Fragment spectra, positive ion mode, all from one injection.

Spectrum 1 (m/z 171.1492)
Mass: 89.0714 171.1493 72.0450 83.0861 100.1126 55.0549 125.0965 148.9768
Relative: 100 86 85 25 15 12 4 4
label: [C3H9N2O+ (C6H10 lost)] [C9H19N2O+ precursor] [C3H6NO+ (C6H13N lost)] [C6H11+ (C3H8N2O lost)] [C6H14N+ (C3H5NO lost)] [C4H7+ (C5H12N2O lost)] [C8H13O+ (CH6N2 lost)] -
ID: Likely formula C9H18N2O ([M+H]+, ion C9H19N2O+). Confidence 0.90. RT 219 s.
Possible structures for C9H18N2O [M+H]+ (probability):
  28% 3-Cyclohexyl-1,1-dimethylurea, CN(C)C(=O)NC1CCCCC1
  72% something else

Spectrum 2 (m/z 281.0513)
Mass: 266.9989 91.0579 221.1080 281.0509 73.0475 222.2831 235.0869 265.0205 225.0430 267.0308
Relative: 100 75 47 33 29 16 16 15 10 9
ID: Reads as siloxane background ion. Confidence 0.95. RT 225 s.

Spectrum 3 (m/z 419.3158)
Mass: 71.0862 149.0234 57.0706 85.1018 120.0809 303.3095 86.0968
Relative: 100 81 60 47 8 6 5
label: [C5H11+] [C8H5O3+] [C4H9+] [C6H13+] - - -
ID: Likely formula C26H42O4 ([M+H]+, ion C26H43O4+). Confidence 0.97. RT 223 s.
Possible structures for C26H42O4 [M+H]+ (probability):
  30% Diisononyl phthalate, CC(C)CCCCCCOC(=O)c1ccccc1C(=O)OCCCCCCC(C)C
  5% Bis(3,5,5-trimethylhexyl) phthalate, CC(CCOC(=O)c1ccccc1C(=O)OCCC(C)CC(C)(C)C)CC(C)(C)C
  3% bis(2,4-dimethylheptyl) benzene-1,2-dicarboxylate, CCCC(C)CC(C)COC(=O)c1ccccc1C(=O)OCC(C)CC(C)CCC
  62% something else

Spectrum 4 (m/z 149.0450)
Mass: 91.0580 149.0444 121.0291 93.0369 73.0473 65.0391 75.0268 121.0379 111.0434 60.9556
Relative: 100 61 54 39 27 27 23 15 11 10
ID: Tentative composition C5H9O5+. This scan alone may not settle the call. Much of the strong signal is not assigned to this ion. RT 223 s.

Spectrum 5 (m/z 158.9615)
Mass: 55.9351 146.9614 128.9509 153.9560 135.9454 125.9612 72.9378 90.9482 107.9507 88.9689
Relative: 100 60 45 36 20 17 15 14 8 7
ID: Reads as inorganic or metal-containing ion. Confidence 0.80. RT 223 s.

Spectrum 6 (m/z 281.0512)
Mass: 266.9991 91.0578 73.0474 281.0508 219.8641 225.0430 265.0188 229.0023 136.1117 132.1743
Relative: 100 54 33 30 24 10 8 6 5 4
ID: Reads as siloxane background ion. Confidence 0.95. RT 219 s.

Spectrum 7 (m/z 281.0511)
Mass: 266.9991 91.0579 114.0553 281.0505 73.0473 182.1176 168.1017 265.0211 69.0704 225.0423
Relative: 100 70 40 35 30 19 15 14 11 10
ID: Reads as siloxane background ion. Confidence 0.95. RT 231 s.

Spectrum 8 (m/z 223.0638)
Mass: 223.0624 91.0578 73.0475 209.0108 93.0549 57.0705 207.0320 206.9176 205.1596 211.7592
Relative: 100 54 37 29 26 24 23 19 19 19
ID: Reads as siloxane background ion. Confidence 0.95. RT 225 s.

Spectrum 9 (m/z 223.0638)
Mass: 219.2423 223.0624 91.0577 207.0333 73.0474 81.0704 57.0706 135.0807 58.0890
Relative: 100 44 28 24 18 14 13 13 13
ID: Reads as siloxane background ion. This scan alone may not settle the call. Confidence 0.93. RT 231 s.

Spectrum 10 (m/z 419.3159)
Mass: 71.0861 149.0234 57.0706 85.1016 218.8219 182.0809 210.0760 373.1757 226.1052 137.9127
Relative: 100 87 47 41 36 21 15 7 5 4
label: [C5H11+] [C8H5O3+] [C4H9+] [C6H13+] - - - - - -
ID: Likely formula C26H42O4 ([M+H]+, ion C26H43O4+). Confidence 0.95. RT 234 s.
Possible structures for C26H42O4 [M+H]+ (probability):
  30% Diisononyl phthalate, CC(C)CCCCCCOC(=O)c1ccccc1C(=O)OCCCCCCC(C)C
  5% Bis(3,5,5-trimethylhexyl) phthalate, CC(CCOC(=O)c1ccccc1C(=O)OCCC(C)CC(C)(C)C)CC(C)(C)C
  3% bis(2,4-dimethylheptyl) benzene-1,2-dicarboxylate, CCCC(C)CC(C)COC(=O)c1ccccc1C(=O)OCC(C)CC(C)CCC
  62% something else

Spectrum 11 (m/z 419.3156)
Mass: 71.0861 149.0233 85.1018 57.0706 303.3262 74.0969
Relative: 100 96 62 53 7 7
label: [C5H11+] [C8H5O3+] [C6H13+] [C4H9+] - -
ID: Likely formula C26H42O4 ([M+H]+, ion C26H43O4+). Class: Benzene and substituted derivatives. Confidence 0.98. RT 228 s.
Possible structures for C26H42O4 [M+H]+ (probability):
  30% Diisononyl phthalate, CC(C)CCCCCCOC(=O)c1ccccc1C(=O)OCCCCCCC(C)C
  5% Bis(3,5,5-trimethylhexyl) phthalate, CC(CCOC(=O)c1ccccc1C(=O)OCCC(C)CC(C)(C)C)CC(C)(C)C
  3% bis(2,4-dimethylheptyl) benzene-1,2-dicarboxylate, CCCC(C)CC(C)COC(=O)c1ccccc1C(=O)OCC(C)CC(C)CCC
  62% something else

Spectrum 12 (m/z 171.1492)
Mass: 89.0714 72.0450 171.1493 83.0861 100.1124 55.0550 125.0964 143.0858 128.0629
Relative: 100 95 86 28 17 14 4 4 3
label: [C3H9N2O+ (C6H10 lost)] [C3H6NO+ (C6H13N lost)] [C9H19N2O+ precursor] [C6H11+ (C3H8N2O lost)] [C6H14N+ (C3H5NO lost)] [C4H7+ (C5H12N2O lost)] [C8H13O+ (CH6N2 lost)] - -
ID: Likely formula C9H18N2O ([M+H]+, ion C9H19N2O+). Confidence 0.89. RT 230 s.
Possible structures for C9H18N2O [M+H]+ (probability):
  28% 3-Cyclohexyl-1,1-dimethylurea, CN(C)C(=O)NC1CCCCC1
  72% something else

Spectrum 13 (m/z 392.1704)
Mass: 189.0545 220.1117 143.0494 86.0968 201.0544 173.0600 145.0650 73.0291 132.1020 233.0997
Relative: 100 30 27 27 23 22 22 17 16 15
label: [C11H9O3+] - [C10H7O+] [C5H12N+] [C12H9O3+ (C8H17NO4 lost)] [C11H9O2+] [C10H9O+] [C3H5O2+] [C6H14NO2+] -
ID: Likely formula C20H25NO7 ([M+H]+, ion C20H26NO7+). Confidence 0.83. RT 220 s.

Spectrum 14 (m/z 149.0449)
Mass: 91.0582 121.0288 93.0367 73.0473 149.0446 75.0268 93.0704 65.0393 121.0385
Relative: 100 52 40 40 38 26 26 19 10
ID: Tentative composition C5H9O5+. This scan alone may not settle the call. Much of the strong signal is not assigned to this ion. RT 229 s.

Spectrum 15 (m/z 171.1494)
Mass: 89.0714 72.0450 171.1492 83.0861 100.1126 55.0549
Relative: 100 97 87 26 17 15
label: [C3H9N2O+ (C6H10 lost)] [C3H6NO+ (C6H13N lost)] [C9H19N2O+ precursor] [C6H11+ (C3H8N2O lost)] [C6H14N+ (C3H5NO lost)] [C4H7+ (C5H12N2O lost)]
ID: Likely formula C9H18N2O ([M+H]+, ion C9H19N2O+). Confidence 0.90. RT 225 s.
Possible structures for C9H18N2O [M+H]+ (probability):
  28% 3-Cyclohexyl-1,1-dimethylurea, CN(C)C(=O)NC1CCCCC1
  72% something else

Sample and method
Organisms in the study include: Botrytis cinerea, Bacillus subtilis
Acquired on: Q Exactive HF
This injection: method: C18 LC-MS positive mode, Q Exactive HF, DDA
Study: Botrytis-Bacillus - Interaction
